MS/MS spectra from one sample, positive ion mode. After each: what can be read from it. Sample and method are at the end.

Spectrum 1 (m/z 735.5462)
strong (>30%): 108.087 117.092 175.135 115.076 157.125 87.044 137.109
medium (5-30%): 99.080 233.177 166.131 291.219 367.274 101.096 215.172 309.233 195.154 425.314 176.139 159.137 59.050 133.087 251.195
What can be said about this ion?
Ion formula probably C42H76N2O6P+. This scan alone may not settle the call. RT = 9.4 min.
Fragment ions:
  59.050 = C3H7O+
  87.044 = C4H7O2+
  99.080 = C6H11O+
  101.096 = C6H13O+
  115.076 = C6H11O2+
  117.092 = C6H13O2+
  159.137 = C9H19O2+

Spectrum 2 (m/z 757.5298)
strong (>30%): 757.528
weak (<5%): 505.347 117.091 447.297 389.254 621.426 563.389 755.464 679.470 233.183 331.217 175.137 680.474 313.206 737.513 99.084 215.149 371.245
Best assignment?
Ion formula probably C42H75N2NaO6P+. Another ion of the same compound would help confirm this. RT = 9.4 min.
Fragment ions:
  117.091 = C6H13O2+
  757.528 = C42H75N2NaO6P+ (precursor)

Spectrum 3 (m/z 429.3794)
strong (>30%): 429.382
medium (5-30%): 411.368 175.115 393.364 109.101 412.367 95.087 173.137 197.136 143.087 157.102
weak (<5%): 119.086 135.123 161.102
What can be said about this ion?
Neutral losses: H2O to 411.368. Fragments with one fitting formula: 95.087 C7H11+. RT = 9.4 min

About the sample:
Source: Homo sapiens
MS platform: maXis
Preparation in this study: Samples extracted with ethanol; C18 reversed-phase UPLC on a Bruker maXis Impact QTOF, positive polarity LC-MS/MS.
Method: C18 RP-UPLC maXis Impact positive mode
Material: skin swab
Clinical group: healthy late preterm infant
Accession: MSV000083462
